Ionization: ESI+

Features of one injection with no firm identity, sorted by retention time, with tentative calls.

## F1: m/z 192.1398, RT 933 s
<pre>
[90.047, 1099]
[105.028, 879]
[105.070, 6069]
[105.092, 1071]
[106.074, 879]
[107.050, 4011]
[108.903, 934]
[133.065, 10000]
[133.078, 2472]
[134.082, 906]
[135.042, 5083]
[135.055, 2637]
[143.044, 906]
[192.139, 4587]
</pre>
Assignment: Best ion formula, uncertain: C12H18NO+. Estimated probability 0.83.
Annotated peaks: 192.139 precursor; 133.065 C9H9O+ (loss of C3H9N); 107.050 C7H7O+ (loss of C5H11N); 105.070 C8H9+ (loss of C4H9NO)

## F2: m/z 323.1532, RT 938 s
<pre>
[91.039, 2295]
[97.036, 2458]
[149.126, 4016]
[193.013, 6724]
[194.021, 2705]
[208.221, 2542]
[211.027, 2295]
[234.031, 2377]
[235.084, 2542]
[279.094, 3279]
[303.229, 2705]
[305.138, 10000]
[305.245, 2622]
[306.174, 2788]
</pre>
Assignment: Best ion formula, uncertain: C17H23O6+. The call may need more than this one scan. Much of the strong signal is not assigned to this ion.

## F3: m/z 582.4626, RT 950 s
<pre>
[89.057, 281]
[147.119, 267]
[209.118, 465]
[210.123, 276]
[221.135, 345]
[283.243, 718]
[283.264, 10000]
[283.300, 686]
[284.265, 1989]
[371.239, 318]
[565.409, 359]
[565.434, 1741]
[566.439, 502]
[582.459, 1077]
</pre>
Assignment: [M+NH4]+ of C30H60O9; probably CCCCCCCCCCCCCCCC(=O)OCCOCCOCCOCCOCCOCCOCCO or a near isomer. Likely class: Fatty Acyls. Estimated probability 0.71.
Annotated peaks: 582.459 precursor; 565.434 C30H61O9+ (loss of NH3); 283.300 C19H39O+; 283.264 C18H35O2+; 283.243 C21H31+; 209.118 C12H17O3+
Candidates for C30H60O9 [M+NH4]+, with the chance of each: CCCCCCCCCCCCCCCC(=O)OCCOCCOCCOCCOCCOCCOCCO, p=0.71; none of these, p=0.29

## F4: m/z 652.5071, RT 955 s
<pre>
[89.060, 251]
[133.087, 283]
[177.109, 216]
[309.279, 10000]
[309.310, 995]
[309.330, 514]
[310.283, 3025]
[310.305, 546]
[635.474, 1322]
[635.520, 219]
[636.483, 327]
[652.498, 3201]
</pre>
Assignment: Tentatively CCCCCCCCC=CCCCCCCCC(=O)OCCOCCOCCOCCOCCOCCOCCOCCO or a related isomer (C34H66O10, [M+NH4]+). Likely class: Fatty Acyls. Estimated probability 0.58.
Annotated peaks: 652.498 precursor; 635.474 C34H67O10+ (loss of NH3); 309.279 C20H37O2+
Candidates for C34H66O10 [M+NH4]+, with the chance of each: CCCCCCCCC=CCCCCCCCC(=O)OCCOCCOCCOCCOCCOCCOCCOCCO, p=0.58; none of these, p=0.42

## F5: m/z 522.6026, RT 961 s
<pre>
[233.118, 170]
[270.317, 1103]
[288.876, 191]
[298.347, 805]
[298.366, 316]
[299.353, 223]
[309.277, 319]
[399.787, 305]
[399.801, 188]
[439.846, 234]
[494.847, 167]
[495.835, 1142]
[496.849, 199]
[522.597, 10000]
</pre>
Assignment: Best ion formula, uncertain: C36H76N+.

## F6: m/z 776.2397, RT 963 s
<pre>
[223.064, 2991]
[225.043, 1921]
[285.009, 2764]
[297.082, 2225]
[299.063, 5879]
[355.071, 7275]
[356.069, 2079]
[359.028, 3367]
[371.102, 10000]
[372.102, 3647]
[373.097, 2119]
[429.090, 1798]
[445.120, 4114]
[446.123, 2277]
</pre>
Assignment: Reads as siloxane background ion. This scan alone may not settle the call. Estimated probability 0.93.

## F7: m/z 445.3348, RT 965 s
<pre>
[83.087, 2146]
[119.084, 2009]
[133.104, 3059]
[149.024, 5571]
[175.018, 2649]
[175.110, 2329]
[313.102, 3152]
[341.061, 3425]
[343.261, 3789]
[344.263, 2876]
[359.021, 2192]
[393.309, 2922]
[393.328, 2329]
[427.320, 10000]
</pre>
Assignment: Best ion formula, uncertain: C28H45O4+.

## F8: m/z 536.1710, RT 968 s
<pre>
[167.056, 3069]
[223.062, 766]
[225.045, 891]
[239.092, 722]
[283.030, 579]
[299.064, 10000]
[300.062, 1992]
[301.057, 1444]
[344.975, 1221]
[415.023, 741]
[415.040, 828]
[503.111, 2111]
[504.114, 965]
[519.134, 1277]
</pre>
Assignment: Reads as siloxane background ion. Estimated probability 0.95.

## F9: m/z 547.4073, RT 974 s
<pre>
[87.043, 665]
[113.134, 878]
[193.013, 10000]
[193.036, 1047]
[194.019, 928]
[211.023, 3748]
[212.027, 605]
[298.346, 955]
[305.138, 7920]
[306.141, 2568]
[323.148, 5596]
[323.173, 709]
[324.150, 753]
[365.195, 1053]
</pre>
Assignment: Ion C33H55O6+, likely [M+H]+ of C33H54O6; structure open. Likely class: Benzene and substituted derivatives. Estimated probability 0.89.
Annotated peaks: 365.195 C20H29O6+; 323.148 C17H23O6+; 305.138 C17H21O5+; 211.023 C9H7O6+; 193.013 C9H5O5+; 113.134 C8H17+; 87.043 C4H7O2+
Candidates for C33H54O6 [M+H]+, with the chance of each: trioctyl benzene-1,2,4-tricarboxylate, CCCCCCCCOC(=O)c1ccc(C(=O)OCCCCCCCC)c(C(=O)OCCCCCCCC)c1, p=0.20; Tris(2-ethylhexyl)trimellitate, CCCCC(CC)COC(=O)c1ccc(C(=O)OCC(CC)CCCC)c(C(=O)OCC(CC)CCCC)c1, p=0.15; none of these, p=0.65

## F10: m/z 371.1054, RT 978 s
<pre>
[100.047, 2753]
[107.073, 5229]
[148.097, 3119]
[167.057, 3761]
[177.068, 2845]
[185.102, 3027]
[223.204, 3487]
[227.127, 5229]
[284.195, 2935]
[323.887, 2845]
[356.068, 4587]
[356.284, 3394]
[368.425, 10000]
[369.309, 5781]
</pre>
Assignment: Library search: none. Formula: undetermined.

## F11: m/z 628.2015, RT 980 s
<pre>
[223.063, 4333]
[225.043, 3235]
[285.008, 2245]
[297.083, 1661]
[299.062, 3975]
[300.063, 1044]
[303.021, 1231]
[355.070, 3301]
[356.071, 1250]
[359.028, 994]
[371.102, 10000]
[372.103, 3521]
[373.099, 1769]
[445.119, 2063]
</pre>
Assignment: Reads as siloxane background ion. Estimated probability 0.95.

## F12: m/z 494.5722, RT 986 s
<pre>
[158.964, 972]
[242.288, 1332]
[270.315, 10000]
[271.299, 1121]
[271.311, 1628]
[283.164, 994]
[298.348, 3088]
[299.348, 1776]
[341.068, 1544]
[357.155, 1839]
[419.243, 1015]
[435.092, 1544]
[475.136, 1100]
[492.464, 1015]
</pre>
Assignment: Best ion formula, uncertain: C34H72N+.

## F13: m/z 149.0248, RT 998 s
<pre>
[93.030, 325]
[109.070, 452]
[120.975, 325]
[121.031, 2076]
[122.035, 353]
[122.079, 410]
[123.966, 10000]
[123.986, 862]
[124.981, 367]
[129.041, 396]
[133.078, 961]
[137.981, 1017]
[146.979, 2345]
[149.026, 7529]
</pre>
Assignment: Reads as inorganic or metal-containing ion. Estimated probability 0.80.

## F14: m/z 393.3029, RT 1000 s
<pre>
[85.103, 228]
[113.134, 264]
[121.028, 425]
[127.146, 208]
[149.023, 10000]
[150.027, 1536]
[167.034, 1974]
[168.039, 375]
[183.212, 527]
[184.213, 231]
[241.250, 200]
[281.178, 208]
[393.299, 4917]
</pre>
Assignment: Ion C22H42NaO4+, likely [M+Na]+ of C22H42O4; structure open.

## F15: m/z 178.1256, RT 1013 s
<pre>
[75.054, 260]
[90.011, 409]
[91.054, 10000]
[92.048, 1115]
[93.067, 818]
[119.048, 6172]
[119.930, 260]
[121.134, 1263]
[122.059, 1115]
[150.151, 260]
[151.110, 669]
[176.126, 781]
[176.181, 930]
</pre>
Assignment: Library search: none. Formula candidates: C11H16NO+ (57% of fragment height).

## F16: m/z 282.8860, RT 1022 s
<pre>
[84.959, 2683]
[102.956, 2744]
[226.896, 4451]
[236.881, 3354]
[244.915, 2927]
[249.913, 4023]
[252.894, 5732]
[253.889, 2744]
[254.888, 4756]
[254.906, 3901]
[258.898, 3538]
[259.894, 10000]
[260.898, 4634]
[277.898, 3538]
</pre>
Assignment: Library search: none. Formula: undetermined. Precursor loses CO to 254.888, CH2O2 to 236.881.

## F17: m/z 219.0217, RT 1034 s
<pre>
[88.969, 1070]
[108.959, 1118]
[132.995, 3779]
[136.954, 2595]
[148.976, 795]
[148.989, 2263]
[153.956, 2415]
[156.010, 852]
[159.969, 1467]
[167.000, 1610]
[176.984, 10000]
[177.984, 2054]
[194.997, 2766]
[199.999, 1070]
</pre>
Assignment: Reads as inorganic or metal-containing ion. Estimated probability 0.80.

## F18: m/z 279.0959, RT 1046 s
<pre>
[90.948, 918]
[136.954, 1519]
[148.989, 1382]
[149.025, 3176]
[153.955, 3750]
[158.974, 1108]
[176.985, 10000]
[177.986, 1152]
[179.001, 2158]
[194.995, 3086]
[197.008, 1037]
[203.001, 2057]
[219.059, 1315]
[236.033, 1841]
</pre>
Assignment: Reads as metal adduct ion. Estimated probability 0.58.

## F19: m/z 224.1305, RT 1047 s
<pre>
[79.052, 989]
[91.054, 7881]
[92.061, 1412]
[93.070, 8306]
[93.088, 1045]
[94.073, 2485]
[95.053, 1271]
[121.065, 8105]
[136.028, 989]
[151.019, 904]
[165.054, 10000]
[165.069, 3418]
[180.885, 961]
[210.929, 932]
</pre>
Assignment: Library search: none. Formula candidates: C12H18NO3+ (44% of fragment height). Precursor loses C3H9N to 165.054.

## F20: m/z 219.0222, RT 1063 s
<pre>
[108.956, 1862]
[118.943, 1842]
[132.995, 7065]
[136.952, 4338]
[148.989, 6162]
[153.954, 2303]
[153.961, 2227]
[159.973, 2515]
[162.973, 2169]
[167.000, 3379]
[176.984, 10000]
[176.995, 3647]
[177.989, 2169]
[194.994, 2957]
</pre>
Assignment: Reads as inorganic or metal-containing ion. This scan alone may not settle the call. Estimated probability 0.73.

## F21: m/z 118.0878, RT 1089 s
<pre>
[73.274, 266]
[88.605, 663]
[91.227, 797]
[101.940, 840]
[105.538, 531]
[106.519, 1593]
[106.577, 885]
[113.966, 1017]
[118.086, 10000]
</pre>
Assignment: Best ion formula, uncertain: C5H12NO2+. This scan alone may not settle the call.

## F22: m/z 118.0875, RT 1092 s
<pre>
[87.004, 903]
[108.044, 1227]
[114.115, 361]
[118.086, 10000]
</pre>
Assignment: Best ion formula, uncertain: C5H12NO2+.

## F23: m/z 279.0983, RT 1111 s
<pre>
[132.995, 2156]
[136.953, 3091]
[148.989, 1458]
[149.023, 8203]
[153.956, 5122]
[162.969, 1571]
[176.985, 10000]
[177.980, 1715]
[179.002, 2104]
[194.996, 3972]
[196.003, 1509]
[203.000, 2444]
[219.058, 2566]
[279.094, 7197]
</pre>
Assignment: Reads as metal adduct ion. Estimated probability 0.58.

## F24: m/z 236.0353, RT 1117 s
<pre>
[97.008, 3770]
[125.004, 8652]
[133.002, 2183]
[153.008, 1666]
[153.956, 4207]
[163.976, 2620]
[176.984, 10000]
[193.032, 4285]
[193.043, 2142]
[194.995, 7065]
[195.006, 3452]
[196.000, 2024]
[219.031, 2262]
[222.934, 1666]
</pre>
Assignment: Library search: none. Formula candidates: C7H11NO6P+ (73% of fragment height).

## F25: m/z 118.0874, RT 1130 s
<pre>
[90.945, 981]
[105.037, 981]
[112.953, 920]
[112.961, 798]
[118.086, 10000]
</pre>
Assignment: Best ion formula, uncertain: C5H12NO2+.

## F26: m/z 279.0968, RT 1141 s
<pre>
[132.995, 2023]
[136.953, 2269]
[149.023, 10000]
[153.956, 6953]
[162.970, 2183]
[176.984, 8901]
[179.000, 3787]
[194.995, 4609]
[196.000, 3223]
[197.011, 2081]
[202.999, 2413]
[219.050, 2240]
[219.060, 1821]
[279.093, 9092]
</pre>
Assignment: Reads as metal adduct ion. Estimated probability 0.58.

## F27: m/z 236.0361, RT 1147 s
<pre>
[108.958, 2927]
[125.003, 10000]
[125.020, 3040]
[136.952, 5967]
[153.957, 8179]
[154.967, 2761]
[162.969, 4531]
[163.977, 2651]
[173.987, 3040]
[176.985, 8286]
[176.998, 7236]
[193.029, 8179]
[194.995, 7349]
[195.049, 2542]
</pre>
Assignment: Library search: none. Formula candidates: C6H10N3O5S+ (83% of fragment height). Precursor loses HNCO to 193.029.

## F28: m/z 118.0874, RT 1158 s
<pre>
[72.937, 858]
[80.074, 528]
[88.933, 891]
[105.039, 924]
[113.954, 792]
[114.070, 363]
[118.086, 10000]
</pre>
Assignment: Best ion formula, uncertain: C5H12NO2+.

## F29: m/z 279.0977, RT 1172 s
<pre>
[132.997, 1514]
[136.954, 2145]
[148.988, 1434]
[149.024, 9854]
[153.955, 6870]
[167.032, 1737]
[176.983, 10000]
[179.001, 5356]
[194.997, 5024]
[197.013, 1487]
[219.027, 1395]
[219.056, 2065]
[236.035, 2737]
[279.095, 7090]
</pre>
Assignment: Reads as metal adduct ion. Estimated probability 0.58.
